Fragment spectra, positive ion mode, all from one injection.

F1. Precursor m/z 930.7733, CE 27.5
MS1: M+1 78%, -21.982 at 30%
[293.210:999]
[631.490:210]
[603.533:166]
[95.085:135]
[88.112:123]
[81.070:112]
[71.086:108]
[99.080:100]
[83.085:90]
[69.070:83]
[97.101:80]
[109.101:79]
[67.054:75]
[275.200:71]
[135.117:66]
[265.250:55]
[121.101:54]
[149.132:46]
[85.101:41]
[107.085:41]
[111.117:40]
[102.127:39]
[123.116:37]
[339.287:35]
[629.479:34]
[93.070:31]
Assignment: Ion formula probably C57H104NO8+. Retention time: 22.6 min.
Fragment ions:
- m/z 67.054 C5H7+
- m/z 69.070 C5H9+
- m/z 71.086 C5H11+
- m/z 81.070 C6H9+
- m/z 83.085 C6H11+
- m/z 85.101 C6H13+
- m/z 95.085 C7H11+
- m/z 97.101 C7H13+
- m/z 99.080 C6H11O+
- m/z 107.085 C8H11+
- m/z 109.101 C8H13+
- m/z 111.117 C8H15+
- m/z 121.101 C9H13+
- m/z 135.117 C10H15+
- m/z 149.132 C11H17+
- m/z 275.200 C18H27O2+
- m/z 293.210 C18H29O3+
- m/z 603.533 C39H71O4+
- m/z 631.490 C39H67O6+

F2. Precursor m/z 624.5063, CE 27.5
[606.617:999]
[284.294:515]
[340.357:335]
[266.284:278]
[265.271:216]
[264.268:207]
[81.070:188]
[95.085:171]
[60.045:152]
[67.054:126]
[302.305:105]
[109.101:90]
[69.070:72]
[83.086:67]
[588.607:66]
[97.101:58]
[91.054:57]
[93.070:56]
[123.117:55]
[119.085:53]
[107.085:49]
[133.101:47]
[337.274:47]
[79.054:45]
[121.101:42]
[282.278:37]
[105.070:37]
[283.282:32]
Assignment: Low-mass fragments fit 123.117 C9H15+, 119.085 C9H11+, 109.101 C8H13+, 97.101 C7H13+, 95.085 C7H11+, 93.070 C7H9+, 91.054 C7H7+, 83.086 C6H11+, 81.070 C6H9+, 69.070 C5H9+, 67.054 C5H7+, 60.045 C2H6NO+. The spectrum may be mixed. Retention time: 22.6 min.

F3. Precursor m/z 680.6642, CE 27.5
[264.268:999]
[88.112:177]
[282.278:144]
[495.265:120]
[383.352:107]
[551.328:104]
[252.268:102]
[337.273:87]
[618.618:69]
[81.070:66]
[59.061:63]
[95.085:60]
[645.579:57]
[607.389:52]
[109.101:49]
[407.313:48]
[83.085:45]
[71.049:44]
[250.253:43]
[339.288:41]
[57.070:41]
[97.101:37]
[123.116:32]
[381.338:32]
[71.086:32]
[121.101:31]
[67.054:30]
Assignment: Formula candidates: C42H86N3O3+, score 0.44. Low-mass fragments fit 95.085 C7H11+, 88.112 C5H14N+, 81.070 C6H9+, 59.061 C2H7N2+. The spectrum may be mixed. Retention time: 22.6 min.

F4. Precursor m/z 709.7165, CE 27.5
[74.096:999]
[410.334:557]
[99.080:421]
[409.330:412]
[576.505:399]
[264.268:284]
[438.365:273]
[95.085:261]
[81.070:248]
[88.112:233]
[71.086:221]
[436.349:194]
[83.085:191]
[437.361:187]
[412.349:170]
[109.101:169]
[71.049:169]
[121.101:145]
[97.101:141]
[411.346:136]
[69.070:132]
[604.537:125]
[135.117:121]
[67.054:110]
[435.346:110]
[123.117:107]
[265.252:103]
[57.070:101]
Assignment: Low-mass fragments fit 135.117 C10H15+, 123.117 C9H15+, 121.101 C9H13+, 109.101 C8H13+, 99.080 C6H11O+, 97.101 C7H13+, 95.085 C7H11+, 88.112 C5H14N+, 83.085 C6H11+, 81.070 C6H9+, 74.096 C4H12N+, 71.086 C5H11+, 71.049 C4H7O+, 69.070 C5H9+, 67.054 C5H7+, 57.070 C4H9+. The spectrum may be mixed. Retention time: 22.6 min.

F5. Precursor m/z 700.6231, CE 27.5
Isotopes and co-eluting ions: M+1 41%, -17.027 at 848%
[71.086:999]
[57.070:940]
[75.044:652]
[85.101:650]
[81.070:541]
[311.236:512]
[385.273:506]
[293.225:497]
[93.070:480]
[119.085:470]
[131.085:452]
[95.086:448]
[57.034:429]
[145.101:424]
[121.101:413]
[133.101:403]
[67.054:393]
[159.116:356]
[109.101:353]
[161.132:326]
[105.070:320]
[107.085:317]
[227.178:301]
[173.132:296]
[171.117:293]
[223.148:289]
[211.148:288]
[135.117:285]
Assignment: Ion formula probably C45H82NO4+. This ion alone may not settle the call. Confidence 0.74. Retention time: 22.6 min.
Fragment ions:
- m/z 57.034 C3H5O+
- m/z 57.070 C4H9+
- m/z 67.054 C5H7+
- m/z 71.086 C5H11+
- m/z 75.044 C3H7O2+
- m/z 81.070 C6H9+
- m/z 85.101 C6H13+
- m/z 93.070 C7H9+
- m/z 95.086 C7H11+
- m/z 105.070 C8H9+
- m/z 107.085 C8H11+
- m/z 109.101 C8H13+
- m/z 119.085 C9H11+
- m/z 121.101 C9H13+
- m/z 131.085 C10H11+
- m/z 133.101 C10H13+
- m/z 135.117 C10H15+
- m/z 145.101 C11H13+
- m/z 159.116 C12H15+
- m/z 161.132 C12H17+
- m/z 171.117 C13H15+
- m/z 173.132 C13H17+
- m/z 211.148 C16H19+
- m/z 223.148 C17H19+
- m/z 227.178 C17H23+
- m/z 293.225 C22H29+
- m/z 311.236 C22H31O+
- m/z 385.273 C25H37O3+

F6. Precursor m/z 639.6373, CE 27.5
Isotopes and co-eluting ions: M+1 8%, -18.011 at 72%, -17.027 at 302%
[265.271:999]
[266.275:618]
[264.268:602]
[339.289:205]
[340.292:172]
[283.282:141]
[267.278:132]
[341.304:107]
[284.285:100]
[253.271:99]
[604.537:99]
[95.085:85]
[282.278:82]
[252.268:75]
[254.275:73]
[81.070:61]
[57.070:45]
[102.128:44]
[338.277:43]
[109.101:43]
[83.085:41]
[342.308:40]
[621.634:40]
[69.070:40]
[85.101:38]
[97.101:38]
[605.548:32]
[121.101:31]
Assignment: Low-mass fragments fit 95.085 C7H11+, 81.070 C6H9+. Retention time: 22.6 min.

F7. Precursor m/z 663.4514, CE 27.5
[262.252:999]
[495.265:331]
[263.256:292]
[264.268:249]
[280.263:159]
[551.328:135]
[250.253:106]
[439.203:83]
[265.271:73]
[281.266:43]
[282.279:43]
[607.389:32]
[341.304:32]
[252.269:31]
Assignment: Ion formula probably C42H64O4P+. Much of the strong signal is not assigned to this ion. The spectrum may be mixed. Retention time: 22.6 min.

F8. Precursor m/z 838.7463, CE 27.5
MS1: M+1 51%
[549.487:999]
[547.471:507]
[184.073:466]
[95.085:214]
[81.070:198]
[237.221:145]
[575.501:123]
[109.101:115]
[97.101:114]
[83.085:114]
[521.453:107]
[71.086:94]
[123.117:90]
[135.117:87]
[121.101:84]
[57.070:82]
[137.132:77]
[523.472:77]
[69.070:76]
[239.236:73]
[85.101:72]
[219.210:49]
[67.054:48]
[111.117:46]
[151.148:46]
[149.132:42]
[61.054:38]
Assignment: Low-mass fragments fit 137.132 C10H17+, 135.117 C10H15+, 123.117 C9H15+, 121.101 C9H13+, 109.101 C8H13+, 97.101 C7H13+, 95.085 C7H11+, 85.101 C6H13+, 83.085 C6H11+, 81.070 C6H9+, 71.086 C5H11+, 69.070 C5H9+, 57.070 C4H9+. Retention time: 22.6 min.

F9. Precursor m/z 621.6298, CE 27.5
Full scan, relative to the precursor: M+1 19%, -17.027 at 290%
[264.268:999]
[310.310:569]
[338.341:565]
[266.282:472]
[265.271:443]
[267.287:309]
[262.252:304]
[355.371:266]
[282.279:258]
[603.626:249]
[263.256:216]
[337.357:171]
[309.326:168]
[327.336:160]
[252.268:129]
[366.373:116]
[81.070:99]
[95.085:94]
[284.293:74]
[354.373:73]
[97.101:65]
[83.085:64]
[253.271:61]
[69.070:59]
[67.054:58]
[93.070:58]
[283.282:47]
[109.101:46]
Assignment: Ion C40H81N2O2+, likely [M+H]+ of C40H80N2O2; structure open. This scan alone may not settle the call. Confidence 0.92. Retention time: 22.6 min.
Chance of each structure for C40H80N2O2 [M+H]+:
- CCCCCCCCCCCCCCCCCCCC(=O)NCCNC(=O)CCCCCCCCCCCCCCCCC (in silico) 19%
- other 81%
Fragment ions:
- m/z 67.054 C5H7+
- m/z 69.070 C5H9+
- m/z 81.070 C6H9+
- m/z 83.085 C6H11+
- m/z 93.070 C7H9+
- m/z 95.085 C7H11+
- m/z 97.101 C7H13+
- m/z 109.101 C8H13+
- m/z 252.268 C17H34N+
- m/z 262.252 C18H32N+
- m/z 264.268 C18H34N+
- m/z 282.279 C18H36NO+
- m/z 284.293 C18H38NO+
- m/z 309.326 C20H41N2+
- m/z 310.310 C20H40NO+
- m/z 327.336 C20H43N2O+
- m/z 337.357 C22H45N2+
- m/z 338.341 C22H44NO+
- m/z 354.373 C23H48NO+
- m/z 366.373 C24H48NO+

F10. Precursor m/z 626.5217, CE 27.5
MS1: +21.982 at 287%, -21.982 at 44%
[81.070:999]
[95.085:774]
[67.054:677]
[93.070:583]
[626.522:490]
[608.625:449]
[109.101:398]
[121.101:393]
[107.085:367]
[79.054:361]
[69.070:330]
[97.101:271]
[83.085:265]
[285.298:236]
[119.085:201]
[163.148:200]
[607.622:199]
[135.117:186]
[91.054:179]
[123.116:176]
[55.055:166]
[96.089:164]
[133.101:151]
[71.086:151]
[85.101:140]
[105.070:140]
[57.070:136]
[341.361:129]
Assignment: Ion formula probably C41H69O4+. Retention time: 22.6 min.

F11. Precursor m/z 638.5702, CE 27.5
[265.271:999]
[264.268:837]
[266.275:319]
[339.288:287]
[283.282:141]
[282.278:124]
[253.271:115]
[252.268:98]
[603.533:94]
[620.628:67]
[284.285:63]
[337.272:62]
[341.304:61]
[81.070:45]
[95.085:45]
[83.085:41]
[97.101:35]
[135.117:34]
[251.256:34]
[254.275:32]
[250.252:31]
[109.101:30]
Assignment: Ion formula probably C39H76NO5+. Much of the strong signal is not assigned to this ion. The spectrum may be mixed. Retention time: 22.7 min.

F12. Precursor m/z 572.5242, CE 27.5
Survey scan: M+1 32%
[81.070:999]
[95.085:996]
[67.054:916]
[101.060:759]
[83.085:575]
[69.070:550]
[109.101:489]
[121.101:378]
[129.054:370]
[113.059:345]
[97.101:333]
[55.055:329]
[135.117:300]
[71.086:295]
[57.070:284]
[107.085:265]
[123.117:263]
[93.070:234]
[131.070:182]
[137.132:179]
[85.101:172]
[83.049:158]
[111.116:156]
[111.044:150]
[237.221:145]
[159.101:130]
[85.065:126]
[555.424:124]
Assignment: Ion formula probably C34H70NO5+. Retention time: 22.7 min.
Fragment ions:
- m/z 55.055 C4H7+
- m/z 57.070 C4H9+
- m/z 67.054 C5H7+
- m/z 69.070 C5H9+
- m/z 71.086 C5H11+
- m/z 81.070 C6H9+
- m/z 83.049 C5H7O+
- m/z 83.085 C6H11+
- m/z 85.065 C5H9O+
- m/z 85.101 C6H13+
- m/z 93.070 C7H9+
- m/z 95.085 C7H11+
- m/z 97.101 C7H13+
- m/z 101.060 C5H9O2+
- m/z 107.085 C8H11+
- m/z 109.101 C8H13+
- m/z 111.044 C6H7O2+
- m/z 111.116 C8H15+
- m/z 113.059 C6H9O2+
- m/z 121.101 C9H13+
- m/z 123.117 C9H15+
- m/z 129.054 C6H9O3+
- m/z 131.070 C6H11O3+
- m/z 135.117 C10H15+
- m/z 137.132 C10H17+
- m/z 159.101 C8H15O3+
- m/z 237.221 C16H29O+

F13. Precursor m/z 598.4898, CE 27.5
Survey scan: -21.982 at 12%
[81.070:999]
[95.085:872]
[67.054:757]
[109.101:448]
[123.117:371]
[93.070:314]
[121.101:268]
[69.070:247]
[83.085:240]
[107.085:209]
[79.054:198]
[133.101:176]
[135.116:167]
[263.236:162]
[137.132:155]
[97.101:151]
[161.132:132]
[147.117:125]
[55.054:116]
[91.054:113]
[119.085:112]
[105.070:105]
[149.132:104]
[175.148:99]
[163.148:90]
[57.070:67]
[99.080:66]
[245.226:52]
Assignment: Ion formula probably C39H65O4+. Retention time: 22.7 min.

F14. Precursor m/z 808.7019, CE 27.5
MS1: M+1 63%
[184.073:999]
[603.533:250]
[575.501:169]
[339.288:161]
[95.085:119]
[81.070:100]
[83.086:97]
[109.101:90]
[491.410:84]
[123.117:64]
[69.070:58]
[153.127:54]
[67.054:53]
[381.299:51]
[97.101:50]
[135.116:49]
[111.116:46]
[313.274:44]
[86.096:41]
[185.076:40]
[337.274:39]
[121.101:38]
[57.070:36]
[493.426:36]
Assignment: Low-mass fragments fit 153.127 C10H17O+, 123.117 C9H15+, 109.101 C8H13+, 97.101 C7H13+, 95.085 C7H11+, 83.086 C6H11+, 81.070 C6H9+, 69.070 C5H9+, 67.054 C5H7+. Retention time: 22.7 min.

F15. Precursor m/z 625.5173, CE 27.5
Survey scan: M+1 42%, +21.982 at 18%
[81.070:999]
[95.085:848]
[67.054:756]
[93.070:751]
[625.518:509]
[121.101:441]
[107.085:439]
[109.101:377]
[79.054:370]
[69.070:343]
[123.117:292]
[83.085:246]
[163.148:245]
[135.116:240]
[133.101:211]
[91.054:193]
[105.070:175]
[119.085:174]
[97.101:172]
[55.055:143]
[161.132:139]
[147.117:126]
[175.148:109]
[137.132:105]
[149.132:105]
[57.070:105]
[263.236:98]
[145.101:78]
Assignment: Ion C41H69O4+, likely [M+H-H2O]+ of C41H70O5; structure open. Confidence 0.87. Retention time: 22.7 min.
Fragment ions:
- m/z 55.055 C4H7+
- m/z 57.070 C4H9+
- m/z 67.054 C5H7+
- m/z 69.070 C5H9+
- m/z 79.054 C6H7+
- m/z 81.070 C6H9+
- m/z 83.085 C6H11+
- m/z 91.054 C7H7+
- m/z 93.070 C7H9+
- m/z 95.085 C7H11+
- m/z 97.101 C7H13+
- m/z 105.070 C8H9+
- m/z 107.085 C8H11+
- m/z 109.101 C8H13+
- m/z 119.085 C9H11+
- m/z 121.101 C9H13+
- m/z 123.117 C9H15+
- m/z 133.101 C10H13+
- m/z 135.116 C10H15+
- m/z 137.132 C10H17+
- m/z 145.101 C11H13+
- m/z 147.117 C11H15+
- m/z 149.132 C11H17+
- m/z 161.132 C12H17+
- m/z 163.148 C12H19+
- m/z 175.148 C13H19+
- m/z 263.236 C18H31O+
- m/z 625.518 C41H69O4+ precursor

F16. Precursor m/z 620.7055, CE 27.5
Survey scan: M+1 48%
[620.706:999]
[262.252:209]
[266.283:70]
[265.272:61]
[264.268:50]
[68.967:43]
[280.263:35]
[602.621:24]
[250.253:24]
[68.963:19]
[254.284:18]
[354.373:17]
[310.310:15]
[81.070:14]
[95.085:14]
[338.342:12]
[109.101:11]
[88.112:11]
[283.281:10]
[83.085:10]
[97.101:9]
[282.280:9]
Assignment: Formula candidates: C43H90N+, score 0.28. Low-mass fragments fit 109.101 C8H13+, 95.085 C7H11+, 88.112 C5H14N+, 81.070 C6H9+. Retention time: 22.7 min.

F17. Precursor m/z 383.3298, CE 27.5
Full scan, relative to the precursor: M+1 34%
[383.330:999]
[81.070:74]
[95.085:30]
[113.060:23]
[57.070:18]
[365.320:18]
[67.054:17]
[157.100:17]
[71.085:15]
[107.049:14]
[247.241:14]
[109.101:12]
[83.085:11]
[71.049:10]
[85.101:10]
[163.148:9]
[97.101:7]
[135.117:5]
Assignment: Ion C27H43O+, likely [M+H]+ of C27H42O; structure open. Confidence 0.78. Retention time: 22.8 min.
Chance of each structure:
- 3,5-cholestadien-7-one, CC(C)CCCC(C)C1CCC2C3C(=O)C=C4C=CCCC4(C)C3CCC12C as [M+H]+ 51%
- CC(C)CCCC(C)C1CCC2C3=CC=C4CC(=O)CCC4(C)C3CCC21C as [M+H]+ 13%
- 7-Oxocholesterol, CC(C)CCCC(C)C1CCC2C3C(=O)C=C4CC(O)CCC4(C)C3CCC12C as [M+H-H2O]+ 4%
- CC(C)CCCC(C)C1CCC2C3C(C=O)=C4C=CCCC4(C)C3CCC12C as [M+H]+ 4%
- other 28%
Fragment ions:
- m/z 57.070 C4H9+
- m/z 67.054 C5H7+
- m/z 71.049 C4H7O+
- m/z 71.085 C5H11+
- m/z 81.070 C6H9+
- m/z 83.085 C6H11+
- m/z 85.101 C6H13+
- m/z 95.085 C7H11+
- m/z 97.101 C7H13+
- m/z 107.049 C7H7O+
- m/z 109.101 C8H13+
- m/z 135.117 C10H15+
- m/z 157.100 C12H13+
- m/z 163.148 C12H19+
- m/z 247.241 C18H31+
- m/z 365.320 C27H41+ (loss of H2O)
- m/z 383.330 C27H43O+ precursor

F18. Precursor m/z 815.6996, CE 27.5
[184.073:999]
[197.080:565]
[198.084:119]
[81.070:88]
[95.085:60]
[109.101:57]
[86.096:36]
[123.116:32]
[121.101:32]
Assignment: A weak lead: SM 42:1;O2, C47H96N2O6P, [M]+. Confidence 0.51. The spectrum may be mixed. Retention time: 22.8 min.
Fragment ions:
- m/z 81.070 C6H9+
- m/z 95.085 C7H11+
- m/z 109.101 C8H13+

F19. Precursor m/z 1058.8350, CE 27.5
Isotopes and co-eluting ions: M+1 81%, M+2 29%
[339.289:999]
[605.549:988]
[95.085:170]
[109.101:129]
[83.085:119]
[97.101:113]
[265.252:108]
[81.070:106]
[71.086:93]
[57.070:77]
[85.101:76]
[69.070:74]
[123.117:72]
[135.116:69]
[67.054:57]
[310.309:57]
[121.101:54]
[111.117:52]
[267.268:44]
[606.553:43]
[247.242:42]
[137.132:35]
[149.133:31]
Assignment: Low-mass fragments fit 135.116 C10H15+, 123.117 C9H15+, 121.101 C9H13+, 111.117 C8H15+, 109.101 C8H13+, 97.101 C7H13+, 95.085 C7H11+, 85.101 C6H13+, 83.085 C6H11+, 81.070 C6H9+, 71.086 C5H11+, 69.070 C5H9+, 67.054 C5H7+, 57.070 C4H9+. Retention time: 22.8 min.

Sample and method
Mass spectrometer: Thermo Q Exactive Orbitrap
This injection: method: positive mode; run type: pooled QC; treatment: Control Diet; chromatography: Reversed phase; Imtakt Cadenza CD-C18 (150 x 2.1mm, 3um); sample source: Heart; material: Heart
Project: Effect of high fat diet on heart lipidome in CHCHD10 mutant mice
Accession: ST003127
